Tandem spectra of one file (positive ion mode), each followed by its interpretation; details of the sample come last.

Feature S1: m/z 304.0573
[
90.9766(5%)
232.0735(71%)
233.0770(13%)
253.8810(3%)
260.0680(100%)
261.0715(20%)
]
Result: Tentative composition C16H11NNaO4+. Retention time: 0.6 min.
Chance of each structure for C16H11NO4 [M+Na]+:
  O=C(O)C(=O)N1c2ccccc2CC(=O)c2ccccc21 (in silico): 0.06
  O=C(O)C(=O)N1c2ccccc2C2OC2c2ccccc21 (in silico): 0.04
  something else: 0.90
Peak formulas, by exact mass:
  m/z 232.0735 C14H11NNaO+ loss of C2O3
  m/z 260.0680 C15H11NNaO2+ loss of CO2

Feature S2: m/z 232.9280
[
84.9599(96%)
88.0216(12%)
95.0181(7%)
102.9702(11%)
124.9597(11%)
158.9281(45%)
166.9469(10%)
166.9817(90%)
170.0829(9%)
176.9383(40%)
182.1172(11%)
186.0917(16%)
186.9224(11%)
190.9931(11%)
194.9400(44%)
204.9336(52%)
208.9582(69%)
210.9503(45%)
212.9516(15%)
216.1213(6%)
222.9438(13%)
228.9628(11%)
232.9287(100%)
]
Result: Likely inorganic or metal-containing ion. Retention time: 0.5 min.

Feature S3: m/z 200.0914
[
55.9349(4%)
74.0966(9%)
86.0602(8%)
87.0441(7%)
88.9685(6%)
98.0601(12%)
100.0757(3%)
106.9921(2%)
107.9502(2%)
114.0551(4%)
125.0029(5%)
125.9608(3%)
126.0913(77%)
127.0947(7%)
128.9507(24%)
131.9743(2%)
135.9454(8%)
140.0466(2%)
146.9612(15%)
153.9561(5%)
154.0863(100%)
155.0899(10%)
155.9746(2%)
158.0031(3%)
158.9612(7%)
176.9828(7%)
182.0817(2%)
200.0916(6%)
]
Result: C9H14NO4+; most likely C9H13NO4 as [M+H]+. No structure assigned. Retention time: 0.7 min.
Chance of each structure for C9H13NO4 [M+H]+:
  4-(2,6-dioxopiperidin-1-yl)butanoic acid, O=C(O)CCCN1C(=O)CCCC1=O: 0.13
  something else: 0.87
Peak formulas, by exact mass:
  m/z 86.0602 C4H8NO+
  m/z 87.0441 C4H7O2+
  m/z 98.0601 C5H8NO+
  m/z 114.0551 C5H8NO2+ loss of C4H6O2
  m/z 126.0913 C7H12NO+ loss of C2H2O3
  m/z 154.0863 C8H12NO2+ loss of CH2O2
  m/z 200.0916 precursor

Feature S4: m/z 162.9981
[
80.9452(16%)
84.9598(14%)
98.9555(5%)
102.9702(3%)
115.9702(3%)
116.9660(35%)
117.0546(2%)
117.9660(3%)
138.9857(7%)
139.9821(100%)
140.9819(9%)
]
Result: Likely inorganic or metal-containing ion. Retention time: 0.6 min.

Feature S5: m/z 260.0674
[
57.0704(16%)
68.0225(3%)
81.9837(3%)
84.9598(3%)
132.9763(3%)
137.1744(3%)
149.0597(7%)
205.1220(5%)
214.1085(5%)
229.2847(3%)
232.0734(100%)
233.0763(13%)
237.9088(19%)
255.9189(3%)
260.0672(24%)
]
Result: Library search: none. Candidate ion formulas, none certain: C10H15NO5P+ 0.14. Losses from the precursor: CO to 232.0734. Retention time: 0.6 min.

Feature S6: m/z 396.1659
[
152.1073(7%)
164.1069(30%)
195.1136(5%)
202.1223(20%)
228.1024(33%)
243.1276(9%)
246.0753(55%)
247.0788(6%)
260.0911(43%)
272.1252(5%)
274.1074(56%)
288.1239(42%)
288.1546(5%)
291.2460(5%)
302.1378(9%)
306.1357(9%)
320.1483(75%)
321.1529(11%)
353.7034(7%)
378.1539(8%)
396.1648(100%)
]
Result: Tentative composition C19H26NO8+. Retention time: 0.6 min.
Peak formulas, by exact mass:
  m/z 152.1073 C9H14NO+
  m/z 164.1069 C10H14NO+
  m/z 202.1223 C13H16NO+
  m/z 228.1024 C14H14NO2+
  m/z 246.0753 C13H12NO4+
  m/z 260.0911 C14H14NO4+
  m/z 274.1074 C15H16NO4+
  m/z 288.1239 C16H18NO4+
  m/z 302.1378 C17H20NO4+ loss of C2H6O4
  m/z 320.1483 C17H22NO5+ loss of C2H4O3
  m/z 378.1539 C19H24NO7+ loss of H2O
  m/z 396.1648 precursor

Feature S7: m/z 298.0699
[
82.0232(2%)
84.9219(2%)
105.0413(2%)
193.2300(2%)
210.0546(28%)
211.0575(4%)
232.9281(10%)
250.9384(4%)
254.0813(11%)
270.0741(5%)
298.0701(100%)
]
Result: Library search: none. No formula scored well. Losses from the precursor: CO to 270.0741, CO2 to 254.0813. Retention time: 0.7 min.

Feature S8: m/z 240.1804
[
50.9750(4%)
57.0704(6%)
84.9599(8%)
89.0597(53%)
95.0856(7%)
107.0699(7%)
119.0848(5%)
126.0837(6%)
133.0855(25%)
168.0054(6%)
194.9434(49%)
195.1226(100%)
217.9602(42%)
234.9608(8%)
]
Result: C10H26NO5+; most likely C10H22O5 as [M+NH4]+. No structure assigned. Retention time: 0.7 min.
Chance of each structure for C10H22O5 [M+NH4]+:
  3,6,9,12-Tetraoxatetradecan-1-ol, CCOCCOCCOCCOCCO: 0.48
  something else: 0.52
Peak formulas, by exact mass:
  m/z 57.0704 C4H9+
  m/z 89.0597 C4H9O2+
  m/z 95.0856 C7H11+
  m/z 107.0699 C4H11O3+
  m/z 119.0848 C9H11+
  m/z 195.1226 C8H19O5+ loss of C2H7N

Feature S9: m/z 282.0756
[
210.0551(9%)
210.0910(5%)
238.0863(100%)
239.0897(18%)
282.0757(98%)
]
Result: C16H12NO4+; most likely C16H11NO4 as [M+H]+. No structure assigned. Retention time: 0.5 min.
Peak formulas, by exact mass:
  m/z 210.0551 C13H8NO2+ loss of C3H4O2
  m/z 210.0910 C14H12NO+ loss of C2O3
  m/z 238.0863 C15H12NO2+ loss of CO2
  m/z 282.0757 precursor

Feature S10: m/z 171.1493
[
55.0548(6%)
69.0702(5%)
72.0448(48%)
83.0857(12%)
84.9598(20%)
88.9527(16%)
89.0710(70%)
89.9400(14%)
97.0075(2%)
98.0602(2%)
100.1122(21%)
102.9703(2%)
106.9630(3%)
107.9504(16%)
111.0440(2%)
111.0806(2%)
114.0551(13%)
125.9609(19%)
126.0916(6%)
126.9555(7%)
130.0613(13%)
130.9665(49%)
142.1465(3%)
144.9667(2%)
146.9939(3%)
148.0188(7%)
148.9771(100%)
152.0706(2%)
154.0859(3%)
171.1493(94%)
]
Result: Tentative composition C9H19N2O+. Some main peaks are unassigned, so the spectrum may be mixed. Retention time: 0.4 min.

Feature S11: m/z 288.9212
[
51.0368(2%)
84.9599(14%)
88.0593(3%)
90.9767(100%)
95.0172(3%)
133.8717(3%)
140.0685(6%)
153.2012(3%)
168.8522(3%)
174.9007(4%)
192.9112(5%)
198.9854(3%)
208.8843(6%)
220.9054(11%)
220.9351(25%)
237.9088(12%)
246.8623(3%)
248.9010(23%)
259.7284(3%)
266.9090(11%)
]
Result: Likely inorganic or metal-containing ion. Retention time: 0.5 min.

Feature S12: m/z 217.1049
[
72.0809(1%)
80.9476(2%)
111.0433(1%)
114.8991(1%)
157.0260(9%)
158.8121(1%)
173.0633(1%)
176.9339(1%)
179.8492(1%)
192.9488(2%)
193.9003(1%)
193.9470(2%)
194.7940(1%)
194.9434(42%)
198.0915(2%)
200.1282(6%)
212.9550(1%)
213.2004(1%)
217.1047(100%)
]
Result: Likely inorganic or metal-containing ion. Retention time: 0.7 min.

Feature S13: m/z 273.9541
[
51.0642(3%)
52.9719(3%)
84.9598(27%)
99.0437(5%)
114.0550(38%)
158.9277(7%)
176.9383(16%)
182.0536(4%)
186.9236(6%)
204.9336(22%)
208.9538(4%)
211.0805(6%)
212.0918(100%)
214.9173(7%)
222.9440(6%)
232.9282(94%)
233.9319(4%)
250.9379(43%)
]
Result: Likely inorganic or metal-containing ion. Retention time: 0.5 min.

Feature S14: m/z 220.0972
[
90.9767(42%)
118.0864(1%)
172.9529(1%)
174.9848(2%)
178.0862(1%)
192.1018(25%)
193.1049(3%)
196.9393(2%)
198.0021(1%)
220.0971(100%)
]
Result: Tentative composition C12H14NO3+. A better scan would help confirm this. Retention time: 0.5 min.

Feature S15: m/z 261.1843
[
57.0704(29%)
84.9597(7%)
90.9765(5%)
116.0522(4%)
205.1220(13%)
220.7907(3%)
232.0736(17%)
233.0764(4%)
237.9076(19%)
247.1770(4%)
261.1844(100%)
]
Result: Ion formula C17H25O2+; adduct and structure open. A better scan would help confirm this. Retention time: 0.6 min.

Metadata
Species: Mus musculus
Mass spectrometer: Q Exactive
Study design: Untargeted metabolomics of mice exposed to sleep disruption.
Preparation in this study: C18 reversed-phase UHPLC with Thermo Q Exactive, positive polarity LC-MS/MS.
Sample metadata: strain: C57BL/6N; material: standard mix; run type: standard; method: C18 reversed-phase UHPLC, positive mode, Q Exactive
Study: ONR MouseStudy
Tags: Sleep disruption
